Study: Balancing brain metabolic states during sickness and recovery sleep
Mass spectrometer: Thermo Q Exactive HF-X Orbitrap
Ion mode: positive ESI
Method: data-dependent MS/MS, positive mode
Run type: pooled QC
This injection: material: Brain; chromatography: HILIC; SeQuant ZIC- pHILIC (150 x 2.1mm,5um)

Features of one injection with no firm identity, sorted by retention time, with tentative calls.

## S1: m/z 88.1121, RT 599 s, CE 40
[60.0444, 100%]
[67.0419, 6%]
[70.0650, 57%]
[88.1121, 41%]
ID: Composition C5H14N+; not identified further. The spectrum may be mixed.

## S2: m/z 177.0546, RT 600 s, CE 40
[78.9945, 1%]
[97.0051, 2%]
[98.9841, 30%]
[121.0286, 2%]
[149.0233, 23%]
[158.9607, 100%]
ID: Likely calcium adduct ion: CaC4H13N2O3+. The spectrum may be mixed.

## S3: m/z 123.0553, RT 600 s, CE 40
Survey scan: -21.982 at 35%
[67.0542, 2%] = C5H7+ (loss of CN2O)
[78.0335, 1%] = C5H4N+ (loss of CH3NO)
[79.0540, 2%]
[80.0493, 14%] = C5H6N+ (loss of HNCO)
[81.0698, 12%]
[95.0854, 4%]
[96.0442, 4%] = C5H6NO+ (loss of HCN)
[123.0551, 100%] = precursor
ID: [M+H]+ of C6H6N2O; best candidate, uncertain: Nicotinamide, NC(=O)c1cccnc1. Likely class: Pyridines and derivatives.
Ranked candidates for C6H6N2O [M+H]+: 62% Nicotinamide, NC(=O)c1cccnc1; 38% something else

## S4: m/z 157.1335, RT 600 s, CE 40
[58.0653, 6%] = C3H8N+ (loss of C5H9NO)
[69.0699, 8%] = C5H9+ (loss of C3H8N2O)
[70.0651, 18%] = C4H8N+ (loss of C4H9NO)
[72.0807, 4%]
[74.9375, 24%]
[88.0753, 5%] = C4H10NO+ (loss of C4H7N)
[92.9482, 5%]
[96.0808, 20%] = C6H10N+ (loss of C2H7NO)
[97.0646, 3%]
[97.1012, 5%] = C7H13+ (loss of CH4N2O)
[111.0744, 13%]
[111.1168, 5%]
[113.1072, 100%] = C6H13N2+ (loss of C2H4O)
[114.0911, 4%] = C6H12NO+ (loss of C2H5N)
[115.9640, 50%]
[133.9744, 14%]
[139.1119, 4%]
[157.1334, 12%] = precursor
ID: Likely formula C8H16N2O ([M+H]+, ion C8H17N2O+). The spectrum may be mixed.

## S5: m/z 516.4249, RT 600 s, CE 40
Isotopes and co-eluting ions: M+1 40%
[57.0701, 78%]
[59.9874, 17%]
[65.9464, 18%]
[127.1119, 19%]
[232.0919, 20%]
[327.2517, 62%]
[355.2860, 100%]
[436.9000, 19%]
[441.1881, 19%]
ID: Composition C29H58NO6+; not identified further. This scan alone may not settle the call.

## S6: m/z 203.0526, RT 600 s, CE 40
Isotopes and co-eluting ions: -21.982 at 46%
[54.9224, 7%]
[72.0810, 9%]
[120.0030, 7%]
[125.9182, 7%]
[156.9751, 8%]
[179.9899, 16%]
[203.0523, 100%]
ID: Composition C6H12NaO6+; not identified further. Another ion of the same compound would help confirm this.

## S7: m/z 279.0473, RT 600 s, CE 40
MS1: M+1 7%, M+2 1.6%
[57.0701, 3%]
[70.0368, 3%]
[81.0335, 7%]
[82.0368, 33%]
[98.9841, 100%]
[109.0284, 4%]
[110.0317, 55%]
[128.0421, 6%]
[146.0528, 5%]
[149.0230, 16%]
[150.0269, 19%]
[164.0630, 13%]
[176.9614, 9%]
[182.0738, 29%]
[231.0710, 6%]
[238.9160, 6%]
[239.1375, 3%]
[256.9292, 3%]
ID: Composition C6H16O10P+; not identified further. This scan alone may not settle the call. Some main peaks are unassigned, so the spectrum may be mixed.

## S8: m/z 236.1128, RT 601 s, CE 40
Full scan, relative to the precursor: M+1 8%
[57.8969, 13%]
[81.0706, 11%] = C6H9+
[92.0846, 11%]
[136.9419, 12%]
[159.0654, 100%] = C7H11O4+ (loss of C2H7NO2)
ID: [M+NH4]+ of C9H14O6; a weak lead is triacetin, CC(=O)OCC(COC(C)=O)OC(C)=O or something close to it.
Ranked candidates for C9H14O6 [M+NH4]+: 48% triacetin, CC(=O)OCC(COC(C)=O)OC(C)=O; 52% something else

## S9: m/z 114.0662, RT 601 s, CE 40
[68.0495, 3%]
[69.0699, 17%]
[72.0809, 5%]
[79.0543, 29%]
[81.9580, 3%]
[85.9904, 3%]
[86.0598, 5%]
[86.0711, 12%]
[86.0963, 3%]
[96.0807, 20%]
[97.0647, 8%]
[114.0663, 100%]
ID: Composition C4H8N3O+; not identified further. Another ion of the same compound would help confirm this. The spectrum may be mixed.

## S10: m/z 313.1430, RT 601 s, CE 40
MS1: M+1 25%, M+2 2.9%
[50.9485, 1%]
[65.0386, 1%]
[91.0541, 100%] = C7H7+
[105.0450, 4%]
[148.1120, 2%]
[149.0233, 41%] = C8H5O3+
[164.1058, 1%]
[165.1387, 2%]
[193.1332, 6%]
[216.2256, 1%]
[232.7953, 1%]
[269.9671, 1%]
ID: Likely Benzyl butyl phthalate, CCCCOC(=O)c1ccccc1C(=O)OCc1ccccc1 or a close isomer (C19H20O4, [M+H]+). Likely class: Benzene and substituted derivatives.
Ranked candidates for C19H20O4 [M+H]+: 86% Benzyl butyl phthalate, CCCCOC(=O)c1ccccc1C(=O)OCc1ccccc1; 14% something else

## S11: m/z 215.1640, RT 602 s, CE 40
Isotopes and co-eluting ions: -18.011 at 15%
[53.0003, 8%]
[59.0488, 7%] = C3H7O+
[71.0490, 7%] = C4H7O+
[72.0805, 7%]
[90.0913, 8%]
[91.0947, 15%]
[109.1009, 15%] = C8H13+
[125.0065, 12%]
[126.0099, 10%]
[127.1116, 100%] = C8H15O+ (loss of C4H8O2)
ID: Likely formula C12H22O3 ([M+H]+, ion C12H23O3+).

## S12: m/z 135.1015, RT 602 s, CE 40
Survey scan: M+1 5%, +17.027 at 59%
[73.0648, 100%] = C4H9O+ (loss of C2H6O2)
[77.9799, 14%]
[79.0540, 15%]
[89.0596, 18%] = C4H9O2+ (loss of C2H6O)
[97.0259, 16%]
[107.0491, 29%]
[107.0855, 24%]
ID: [M+H]+ of C6H14O3; a weak lead is 2-(2-Ethoxyethoxy)ethanol, CCOCCOCCO or something close to it. Likely class: Organooxygen compounds.
Ranked candidates for C6H14O3 [M+H]+: 45% 2-(2-Ethoxyethoxy)ethanol, CCOCCOCCO; 55% something else

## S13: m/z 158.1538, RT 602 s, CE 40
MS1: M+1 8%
[57.0700, 5%] = C4H9+
[58.0652, 16%] = C3H8N+
[60.0444, 2%] = C2H6NO+ (loss of C7H14)
[70.0285, 3%]
[70.0650, 2%] = C4H8N+ (loss of C5H12O)
[72.0805, 3%] = C4H10N+ (loss of C5H10O)
[75.9350, 2%]
[85.0644, 3%] = C5H9O+ (loss of C4H11N)
[88.0391, 19%]
[98.0962, 2%] = C6H12N+ (loss of C3H8O)
[99.0075, 3%]
[102.0911, 13%] = C5H12NO+ (loss of C4H8)
[112.0758, 4%]
[114.0912, 3%] = C6H12NO+ (loss of C3H8)
[114.1102, 2%]
[116.9619, 2%]
[123.1168, 4%] = C9H15+ (loss of H2O + NH3)
[158.1537, 100%] = precursor
ID: Likely formula C9H19NO ([M+H]+, ion C9H20NO+).

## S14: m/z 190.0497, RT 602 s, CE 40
[65.0387, 3%]
[70.0651, 4%]
[93.0333, 2%]
[98.0600, 29%]
[111.0439, 2%]
[116.0705, 53%]
[121.0283, 12%] = C7H5O2+ (loss of C3H3NO)
[121.0393, 4%]
[130.0497, 2%]
[149.0232, 100%] = C8H5O3+ (loss of C2H3N)
[172.0963, 1%]
ID: Ion formula probably C10H8NO3+. The spectrum may be mixed.

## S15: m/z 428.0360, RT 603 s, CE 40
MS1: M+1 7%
[97.0283, 5%] = C5H5O2+
[119.0352, 1%]
[136.0616, 100%] = C5H6N5+
[232.0750, 1%]
[348.0703, 7%] = C10H15N5O7P+ (loss of HPO3)
[428.0350, 8%] = precursor
ID: [M+H]+ of C10H15N5O10P2; best candidate, uncertain: Adenosine 5'-diphosphate, Nc1ncnc2c1ncn2C1OC(COP(=O)(O)OP(=O)(O)O)C(O)C1O. Likely class: Purine nucleotides.
Ranked candidates for C10H15N5O10P2 [M+H]+: 52% Adenosine 5'-diphosphate, Nc1ncnc2c1ncn2C1OC(COP(=O)(O)OP(=O)(O)O)C(O)C1O; 5% Adenosine 3',5'-diphosphate, Nc1ncnc2c1ncn2C1OC(COP(=O)(O)O)C(OP(=O)(O)O)C1O; 43% something else

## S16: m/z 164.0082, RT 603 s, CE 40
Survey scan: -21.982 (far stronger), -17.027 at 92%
[67.0197, 4%]
[87.0321, 4%]
[106.0365, 10%]
[115.9894, 4%]
[117.0752, 12%]
[120.9660, 100%] = H3NaO4P+ (loss of C2H5N)
[164.0081, 13%] = precursor
ID: [M+Na]+ of C2H8NO4P, probably Ethanolamine phosphate, NCCOP(=O)(O)O. Likely class: Organic phosphoric acids and derivatives.
Ranked candidates for C2H8NO4P [M+Na]+: 87% Ethanolamine phosphate, NCCOP(=O)(O)O; 13% something else

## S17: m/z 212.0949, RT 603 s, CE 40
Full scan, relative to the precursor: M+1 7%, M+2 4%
[58.0652, 22%] = C3H8N+
[59.0492, 15%] = C3H7O+
[70.0645, 4%]
[72.0806, 71%] = C4H10N+
[88.0754, 8%] = C4H10NO+
[90.0912, 100%] = C4H12NO+
[92.0955, 5%]
[123.0107, 6%] = C3H7O3S+ (loss of C4H11NO)
[125.0066, 99%]
[141.0003, 4%]
[143.0170, 3%]
[170.0639, 45%]
[187.2043, 3%]
[188.7751, 3%]
ID: Likely formula C7H17NO4S ([M+H]+, ion C7H18NO4S+). Likely class: Organic sulfonic acids and derivatives.
Ranked candidates for C7H17NO4S [M+H]+: 34% C[N+](C)(CCO)CCCS(=O)(=O)[O-]; 4% CCN(CCO)CCCS(=O)(=O)O (in silico); 62% something else

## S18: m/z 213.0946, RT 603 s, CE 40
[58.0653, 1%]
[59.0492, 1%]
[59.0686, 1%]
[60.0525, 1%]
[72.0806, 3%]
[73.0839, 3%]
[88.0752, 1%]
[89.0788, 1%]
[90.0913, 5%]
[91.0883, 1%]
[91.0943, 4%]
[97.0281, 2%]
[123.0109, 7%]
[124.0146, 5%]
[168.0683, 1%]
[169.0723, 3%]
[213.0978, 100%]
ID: By mass alone: 97.0281 C5H5O2+, 90.0913 C4H12NO+, 88.0752 C4H10NO+, 59.0492 C3H7O+, 58.0653 C3H8N+. The spectrum may be mixed.

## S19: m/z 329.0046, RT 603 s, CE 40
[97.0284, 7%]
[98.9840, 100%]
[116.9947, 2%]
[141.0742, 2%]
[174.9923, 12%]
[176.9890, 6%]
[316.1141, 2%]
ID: By mass alone: 97.0284 C5H5O2+. Ranked ion formulas (unconfirmed): C6H11N4O8P2+ 0.29.

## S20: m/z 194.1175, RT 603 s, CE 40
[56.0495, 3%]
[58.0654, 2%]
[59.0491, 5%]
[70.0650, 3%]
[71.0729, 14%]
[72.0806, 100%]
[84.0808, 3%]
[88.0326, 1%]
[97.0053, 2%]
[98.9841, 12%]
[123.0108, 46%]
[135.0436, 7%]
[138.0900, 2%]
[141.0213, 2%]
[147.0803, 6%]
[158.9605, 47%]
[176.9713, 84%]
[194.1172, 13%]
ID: By mass alone: 72.0806 C4H10N+, 59.0491 C3H7O+. The spectrum may be mixed.

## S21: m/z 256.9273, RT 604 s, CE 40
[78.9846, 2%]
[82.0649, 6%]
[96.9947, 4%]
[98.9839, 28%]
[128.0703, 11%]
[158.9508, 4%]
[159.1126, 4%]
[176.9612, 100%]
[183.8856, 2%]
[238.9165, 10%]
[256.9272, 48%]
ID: Reads as inorganic or metal-containing ion.

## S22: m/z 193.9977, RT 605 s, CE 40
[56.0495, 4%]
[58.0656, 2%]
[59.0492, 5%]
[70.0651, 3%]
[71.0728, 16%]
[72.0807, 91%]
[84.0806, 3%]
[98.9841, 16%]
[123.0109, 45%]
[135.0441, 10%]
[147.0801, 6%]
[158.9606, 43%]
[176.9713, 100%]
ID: Likely formula CH6O6P2 ([M+NH4]+, ion CH10NO6P2+). The spectrum may be mixed.

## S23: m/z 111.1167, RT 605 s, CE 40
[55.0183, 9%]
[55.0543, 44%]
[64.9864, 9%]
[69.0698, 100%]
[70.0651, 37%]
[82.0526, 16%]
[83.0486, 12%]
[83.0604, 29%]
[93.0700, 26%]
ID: Neutral losses: C3H6 to 69.0698, C4H8 to 55.0543. By mass alone: 69.0698 C5H9+, 55.0543 C4H7+. The spectrum may be mixed.

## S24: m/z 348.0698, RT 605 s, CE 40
[50.9524, 1%]
[81.9976, 1%]
[97.0282, 7%] = C5H5O2+
[136.0616, 100%] = C5H6N5+
[137.0450, 1%]
[348.0717, 10%] = precursor
ID: [M+H]+ of C10H14N5O7P; a weak lead is adenosine 5'-monophosphate, Nc1ncnc2c1ncn2C1OC(COP(=O)(O)O)C(O)C1O or something close to it.
Ranked candidates: 41% adenosine 5'-monophosphate, Nc1ncnc2c1ncn2C1OC(COP(=O)(O)O)C(O)C1O as [M+H]+; 22% 2'-Adenylic acid, Nc1ncnc2c1ncn2C1OC(CO)C(O)C1OP(=O)(O)O as [M+H]+; 5% 3'-AMP, Nc1ncnc2c1ncn2C1OC(CO)C(OP(=O)(O)O)C1O as [M+H]+; 4% Alpha-adenosine monophosphate, Nc1ncnc2ncn(C3OC(COP(=O)(O)O)C(O)C3O)c12 as [M+H]+; 3% Nc1ncnc2c1ncn2C1OC(CO)C(O[P+](O)(O)O)C1O as [M]+; 25% something else

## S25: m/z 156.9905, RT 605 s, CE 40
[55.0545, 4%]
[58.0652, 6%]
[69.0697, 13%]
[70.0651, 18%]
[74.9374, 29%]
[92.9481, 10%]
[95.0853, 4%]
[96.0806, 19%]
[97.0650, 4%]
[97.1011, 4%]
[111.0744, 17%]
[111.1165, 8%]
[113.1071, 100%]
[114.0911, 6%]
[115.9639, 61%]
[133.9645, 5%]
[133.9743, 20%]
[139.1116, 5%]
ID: Not annotated. The spectrum may be mixed.
